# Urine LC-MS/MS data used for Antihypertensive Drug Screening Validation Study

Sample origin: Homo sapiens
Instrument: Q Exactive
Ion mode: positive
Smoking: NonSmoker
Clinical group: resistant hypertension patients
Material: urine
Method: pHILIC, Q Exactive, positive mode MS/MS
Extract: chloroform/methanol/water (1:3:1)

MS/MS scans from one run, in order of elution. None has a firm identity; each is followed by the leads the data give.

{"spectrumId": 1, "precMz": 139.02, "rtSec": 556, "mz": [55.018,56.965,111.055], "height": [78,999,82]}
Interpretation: Fragments with one fitting formula: 55.018 C3H3O+. No formula scored well. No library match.

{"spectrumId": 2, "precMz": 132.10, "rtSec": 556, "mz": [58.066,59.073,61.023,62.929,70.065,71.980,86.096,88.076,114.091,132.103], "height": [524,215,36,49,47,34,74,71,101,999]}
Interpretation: Fragments with one fitting formula: 114.091 C6H12NO+, 88.076 C4H10NO+, 86.096 C5H12N+, 58.066 C3H8N+. No formula scored well. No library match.

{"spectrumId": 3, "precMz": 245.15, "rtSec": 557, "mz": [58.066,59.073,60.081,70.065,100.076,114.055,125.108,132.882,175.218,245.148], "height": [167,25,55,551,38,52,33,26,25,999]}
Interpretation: Fragments with one fitting formula: 125.108 C7H13N2+, 114.055 C5H8NO2+, 100.076 C5H10NO+, 70.065 C4H8N+, 60.081 C3H10N+, 58.066 C3H8N+. Possible markers: 70.065 (proline immonium). No formula scored well. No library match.

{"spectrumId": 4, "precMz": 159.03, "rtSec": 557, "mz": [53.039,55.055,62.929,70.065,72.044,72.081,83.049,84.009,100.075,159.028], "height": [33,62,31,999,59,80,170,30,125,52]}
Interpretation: Fragments with one fitting formula: 83.049 C5H7O+, 72.044 C3H6NO+, 55.055 C4H7+. No formula scored well. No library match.

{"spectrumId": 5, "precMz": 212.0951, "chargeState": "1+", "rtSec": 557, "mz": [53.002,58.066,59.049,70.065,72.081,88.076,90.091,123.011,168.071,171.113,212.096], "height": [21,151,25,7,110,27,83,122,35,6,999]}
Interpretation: Fragments with one fitting formula: 90.091 C4H12NO+, 88.076 C4H10NO+, 72.081 C4H10N+, 59.049 C3H7O+, 58.066 C3H8N+. No formula scored well. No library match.

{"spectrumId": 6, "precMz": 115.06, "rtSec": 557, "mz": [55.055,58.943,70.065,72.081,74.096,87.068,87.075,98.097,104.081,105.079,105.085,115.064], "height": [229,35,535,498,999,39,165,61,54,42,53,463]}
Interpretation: Fragments with one fitting formula: 55.055 C4H7+. No formula scored well. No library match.

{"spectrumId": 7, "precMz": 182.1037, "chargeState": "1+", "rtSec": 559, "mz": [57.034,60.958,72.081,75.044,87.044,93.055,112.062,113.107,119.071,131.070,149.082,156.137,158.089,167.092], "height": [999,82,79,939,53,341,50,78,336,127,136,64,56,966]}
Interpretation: Fragments with one fitting formula: 119.071 C5H11O3+, 113.107 C6H13N2+, 93.055 C3H9O3+, 75.044 C3H7O2+, 72.081 C4H10N+. No formula scored well. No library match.

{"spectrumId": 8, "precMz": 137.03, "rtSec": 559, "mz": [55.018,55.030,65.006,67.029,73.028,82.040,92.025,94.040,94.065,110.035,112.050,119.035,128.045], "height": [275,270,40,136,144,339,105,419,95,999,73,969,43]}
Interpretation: Fragments with one fitting formula: 73.028 C3H5O2+. No formula scored well. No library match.

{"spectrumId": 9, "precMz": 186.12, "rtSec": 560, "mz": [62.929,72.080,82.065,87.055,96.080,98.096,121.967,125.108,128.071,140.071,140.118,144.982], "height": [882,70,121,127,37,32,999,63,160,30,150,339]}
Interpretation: Fragments with one fitting formula: 125.108 C7H13N2+, 72.080 C4H10N+. No formula scored well. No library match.

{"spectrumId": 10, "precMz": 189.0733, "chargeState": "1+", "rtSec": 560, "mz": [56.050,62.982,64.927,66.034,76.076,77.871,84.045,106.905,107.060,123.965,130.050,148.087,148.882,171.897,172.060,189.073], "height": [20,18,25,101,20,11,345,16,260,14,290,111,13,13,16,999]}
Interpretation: Fragments with one fitting formula: 130.050 C5H8NO3+, 107.060 C6H7N2+, 84.045 C4H6NO+, 66.034 C4H4N+, 56.050 C3H6N+. Possible markers: 84.045 (glutamate or glutamine fragment). No formula scored well. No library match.

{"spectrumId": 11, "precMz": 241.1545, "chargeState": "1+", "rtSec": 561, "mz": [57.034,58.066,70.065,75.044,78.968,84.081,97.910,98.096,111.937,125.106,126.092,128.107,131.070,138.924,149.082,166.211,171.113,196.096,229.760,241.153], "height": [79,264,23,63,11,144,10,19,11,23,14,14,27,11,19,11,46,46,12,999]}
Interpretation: Fragments with one fitting formula: 131.070 C6H11O3+, 128.107 C7H14NO+, 126.092 C7H12NO+, 98.096 C6H12N+, 84.081 C5H10N+, 75.044 C3H7O2+, 70.065 C4H8N+, 58.066 C3H8N+, 57.034 C3H5O+. Possible markers: 84.081 (lysine or pipecolate immonium). No formula scored well. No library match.

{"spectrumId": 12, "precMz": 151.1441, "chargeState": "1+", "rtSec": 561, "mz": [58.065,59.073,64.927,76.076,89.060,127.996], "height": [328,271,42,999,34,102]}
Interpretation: The ion at 76.076 would be the monomer if this is a proton-bound dimer. Fragments with one fitting formula: 76.076 C3H10NO+. No formula scored well. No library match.

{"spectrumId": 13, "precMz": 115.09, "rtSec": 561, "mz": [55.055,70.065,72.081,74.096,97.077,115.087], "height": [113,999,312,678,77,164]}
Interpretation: No formula scored well. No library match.

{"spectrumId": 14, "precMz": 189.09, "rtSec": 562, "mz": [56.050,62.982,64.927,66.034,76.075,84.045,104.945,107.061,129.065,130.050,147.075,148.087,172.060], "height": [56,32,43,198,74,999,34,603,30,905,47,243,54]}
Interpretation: Fragments with one fitting formula: 148.087 C8H10N3+, 66.034 C4H4N+, 56.050 C3H6N+. No formula scored well. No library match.

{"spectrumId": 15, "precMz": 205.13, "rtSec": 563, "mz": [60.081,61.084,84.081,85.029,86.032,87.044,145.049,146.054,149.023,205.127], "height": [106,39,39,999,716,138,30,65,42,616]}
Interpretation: Fragments with one fitting formula: 60.081 C3H10N+. No formula scored well. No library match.

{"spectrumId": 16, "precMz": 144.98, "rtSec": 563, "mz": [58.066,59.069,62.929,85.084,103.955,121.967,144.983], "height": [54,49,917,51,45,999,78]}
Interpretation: Likely inorganic or metal-containing ion. This scan alone may not settle the call. Estimated probability 0.78.

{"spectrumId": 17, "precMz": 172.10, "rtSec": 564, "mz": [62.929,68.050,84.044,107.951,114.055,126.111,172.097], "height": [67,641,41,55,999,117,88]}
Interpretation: No formula scored well. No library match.

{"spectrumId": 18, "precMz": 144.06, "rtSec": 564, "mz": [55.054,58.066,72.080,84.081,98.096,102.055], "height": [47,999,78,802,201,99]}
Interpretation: Fragments with one fitting formula: 84.081 C5H10N+, 58.066 C3H8N+. Possible markers: 84.081 (lysine or pipecolate immonium). No formula scored well. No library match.

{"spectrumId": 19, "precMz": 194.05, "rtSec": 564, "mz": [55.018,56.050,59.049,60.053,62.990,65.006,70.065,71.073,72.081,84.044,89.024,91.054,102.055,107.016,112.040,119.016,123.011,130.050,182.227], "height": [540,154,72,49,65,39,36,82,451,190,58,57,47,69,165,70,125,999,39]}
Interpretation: Fragments with one fitting formula: 130.050 C5H8NO3+, 89.024 C3H5O3+, 84.044 C4H6NO+, 72.081 C4H10N+, 59.049 C3H7O+, 56.050 C3H6N+, 55.018 C3H3O+. Possible markers: 84.044 (glutamate or glutamine fragment). No formula scored well. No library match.
